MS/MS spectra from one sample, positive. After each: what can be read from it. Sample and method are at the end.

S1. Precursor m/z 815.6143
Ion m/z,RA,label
91.055,4,C7H7+
537.391,5,C33H54NaO4+
587.406,4,C37H56NaO4+
815.617,100,C51H84NaO6+ (precursor)
ID: Ion formula probably C51H84NaO6+. Observed at 23.6 min.

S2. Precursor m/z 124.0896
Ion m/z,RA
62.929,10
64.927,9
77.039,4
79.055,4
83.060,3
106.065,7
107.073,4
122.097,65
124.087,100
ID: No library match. Formula: undetermined. By mass alone: 79.055 C6H7+. Observed at 23.5 min.

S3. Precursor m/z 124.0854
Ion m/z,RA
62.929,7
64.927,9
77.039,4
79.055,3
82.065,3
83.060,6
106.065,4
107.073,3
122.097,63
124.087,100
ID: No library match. Formula: undetermined. By mass alone: 83.060 C4H7N2+, 77.039 C6H5+. Observed at 23.5 min.

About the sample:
Organism or sample type: Pseudo-nitzschia multistriata
Acquired on: Bruker Daltonics maXis series
Material: cell pellet endo-metabolites
Medium: artificial sea water
Data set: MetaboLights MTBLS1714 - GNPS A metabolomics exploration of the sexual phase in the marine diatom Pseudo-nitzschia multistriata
